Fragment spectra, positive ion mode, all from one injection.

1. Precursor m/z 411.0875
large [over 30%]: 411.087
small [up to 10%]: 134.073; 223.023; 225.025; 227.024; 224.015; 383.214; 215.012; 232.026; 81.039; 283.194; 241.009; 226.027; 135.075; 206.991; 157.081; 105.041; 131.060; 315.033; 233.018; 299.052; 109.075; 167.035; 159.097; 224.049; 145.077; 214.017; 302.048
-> Tentative formulas, best first: C17H19N2O8S+, score 0.10. It comes off at 334 s.

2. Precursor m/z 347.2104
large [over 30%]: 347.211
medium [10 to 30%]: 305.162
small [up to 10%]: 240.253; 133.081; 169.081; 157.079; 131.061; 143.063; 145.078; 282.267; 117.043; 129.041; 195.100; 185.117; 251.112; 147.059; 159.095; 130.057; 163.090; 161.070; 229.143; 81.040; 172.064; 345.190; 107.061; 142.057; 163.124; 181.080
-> Precursor loses C3H6 to 305.162. It comes off at 308 s.

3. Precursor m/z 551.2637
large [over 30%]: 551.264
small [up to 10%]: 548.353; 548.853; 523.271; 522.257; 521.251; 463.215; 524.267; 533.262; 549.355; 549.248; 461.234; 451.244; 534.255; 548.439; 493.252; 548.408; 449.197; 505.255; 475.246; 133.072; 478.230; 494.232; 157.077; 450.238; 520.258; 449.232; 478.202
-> Precursor loses CH2O to 521.251, CH2O2 to 505.255. It comes off at 375 s.

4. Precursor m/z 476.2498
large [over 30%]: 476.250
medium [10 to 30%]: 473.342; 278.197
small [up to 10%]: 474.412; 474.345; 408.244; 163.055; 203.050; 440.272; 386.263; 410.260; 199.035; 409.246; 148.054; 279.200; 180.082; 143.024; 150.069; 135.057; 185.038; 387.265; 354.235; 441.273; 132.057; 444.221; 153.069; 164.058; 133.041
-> Best ion formula, uncertain: C29H35ClN3O+. It comes off at 363 s.

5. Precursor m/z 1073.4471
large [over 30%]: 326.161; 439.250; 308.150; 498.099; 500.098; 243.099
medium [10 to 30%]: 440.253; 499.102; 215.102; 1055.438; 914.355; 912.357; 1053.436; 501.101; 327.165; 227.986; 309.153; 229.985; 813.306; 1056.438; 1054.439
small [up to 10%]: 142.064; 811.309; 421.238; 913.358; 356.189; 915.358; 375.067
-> Precursor loses H2O to 1055.438, HF to 1053.436. It comes off at 211 s.

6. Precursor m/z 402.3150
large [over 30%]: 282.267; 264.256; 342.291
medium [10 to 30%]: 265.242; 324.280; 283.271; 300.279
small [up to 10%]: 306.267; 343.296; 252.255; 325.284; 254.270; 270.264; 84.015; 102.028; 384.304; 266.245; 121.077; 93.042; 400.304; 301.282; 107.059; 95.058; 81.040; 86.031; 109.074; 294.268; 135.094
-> Precursor loses C2H4O2 to 342.291. Tentative formulas, best first: C24H40N3O2+, score 0.54. Top candidate: [M+H]+ of C24H39N3O2. Assuming C24H40N3O2+: fragment formulas: 384.304 C24H38N3O+, 342.291 C22H36N3+. It comes off at 343 s.

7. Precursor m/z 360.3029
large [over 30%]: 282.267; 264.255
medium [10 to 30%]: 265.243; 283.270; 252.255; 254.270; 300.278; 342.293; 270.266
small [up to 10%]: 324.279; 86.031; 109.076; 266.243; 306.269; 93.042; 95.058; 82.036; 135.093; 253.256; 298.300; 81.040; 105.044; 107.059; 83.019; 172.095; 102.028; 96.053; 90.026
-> Precursor loses H2O to 342.293. Tentative formulas, best first: C22H38N3O+, score 0.64. Top candidate: [M+H]+ of C22H37N3O. Assuming C22H38N3O+: main product ions: 342.293 C22H36N3+, 109.076 C6H9N2+. It comes off at 313 s.

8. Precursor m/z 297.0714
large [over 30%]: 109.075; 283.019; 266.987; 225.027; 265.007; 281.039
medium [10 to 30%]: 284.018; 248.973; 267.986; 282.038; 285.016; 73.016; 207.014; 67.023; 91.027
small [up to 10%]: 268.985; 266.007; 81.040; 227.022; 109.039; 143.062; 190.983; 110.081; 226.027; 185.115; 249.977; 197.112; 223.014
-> Likely metal adduct ion. Confidence 0.70. It comes off at 336 s.

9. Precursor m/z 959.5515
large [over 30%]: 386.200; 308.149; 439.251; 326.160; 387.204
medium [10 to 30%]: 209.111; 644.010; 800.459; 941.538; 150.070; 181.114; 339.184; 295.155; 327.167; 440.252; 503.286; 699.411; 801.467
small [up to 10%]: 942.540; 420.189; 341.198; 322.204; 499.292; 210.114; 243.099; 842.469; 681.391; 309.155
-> Best ion formula, uncertain: C47H75N8O13+. Confidence 0.53. It comes off at 185 s.
Peak formulas, by exact mass: 941.538 C47H73N8O12+ loss of H2O

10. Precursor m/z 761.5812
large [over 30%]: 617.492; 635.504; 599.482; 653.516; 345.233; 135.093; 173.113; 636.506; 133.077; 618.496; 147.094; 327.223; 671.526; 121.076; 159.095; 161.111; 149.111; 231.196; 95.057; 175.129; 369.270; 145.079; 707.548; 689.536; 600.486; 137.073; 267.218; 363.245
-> Precursor loses 3 H2O to 707.548. It comes off at 240 s.

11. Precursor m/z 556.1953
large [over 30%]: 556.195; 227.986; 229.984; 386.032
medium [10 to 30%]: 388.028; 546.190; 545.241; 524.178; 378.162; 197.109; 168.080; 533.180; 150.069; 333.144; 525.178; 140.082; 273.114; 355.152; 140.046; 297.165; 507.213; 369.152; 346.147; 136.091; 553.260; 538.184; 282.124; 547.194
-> Precursor loses H2O to 538.184. It comes off at 213 s.

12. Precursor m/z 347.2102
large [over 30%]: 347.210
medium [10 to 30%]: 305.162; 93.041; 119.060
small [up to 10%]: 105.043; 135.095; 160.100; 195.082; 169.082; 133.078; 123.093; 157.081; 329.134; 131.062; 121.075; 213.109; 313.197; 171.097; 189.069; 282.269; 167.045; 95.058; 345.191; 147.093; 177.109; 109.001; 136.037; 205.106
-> Precursor loses C3H6 to 305.162. Low-mass fragments fit 123.093 C7H11N2+. It comes off at 310 s.

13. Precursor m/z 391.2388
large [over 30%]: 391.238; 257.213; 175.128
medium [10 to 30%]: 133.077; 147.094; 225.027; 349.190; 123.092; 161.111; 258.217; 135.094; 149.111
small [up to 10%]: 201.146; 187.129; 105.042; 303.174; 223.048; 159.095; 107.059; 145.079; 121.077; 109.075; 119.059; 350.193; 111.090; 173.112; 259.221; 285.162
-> Precursor loses C3H6 to 349.190. Low-mass fragments fit 123.092 C7H11N2+. It comes off at 380 s.

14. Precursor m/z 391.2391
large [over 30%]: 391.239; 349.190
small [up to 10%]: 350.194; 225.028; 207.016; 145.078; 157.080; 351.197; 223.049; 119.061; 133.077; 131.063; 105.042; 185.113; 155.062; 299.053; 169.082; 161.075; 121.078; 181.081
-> Best ion formula, uncertain: C25H31N2O2+. Confidence 0.68. It comes off at 376 s.
Peak formulas, by exact mass: 391.239 C25H31N2O2+ precursor; 349.190 C22H25N2O2+ loss of C3H6

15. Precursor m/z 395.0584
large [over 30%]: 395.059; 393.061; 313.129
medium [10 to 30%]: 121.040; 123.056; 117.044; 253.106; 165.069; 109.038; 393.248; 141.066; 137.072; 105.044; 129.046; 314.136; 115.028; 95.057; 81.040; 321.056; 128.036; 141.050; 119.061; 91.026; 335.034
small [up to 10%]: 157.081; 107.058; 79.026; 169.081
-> Precursor loses C2H4O2 to 335.034, C2H2O3 to 321.056. It comes off at 265 s.

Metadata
Organism or sample type: Cyanobacteria
Acquired on: maXis
Method: C18 reversed phase, ESI, maXis Q-TOF
Title: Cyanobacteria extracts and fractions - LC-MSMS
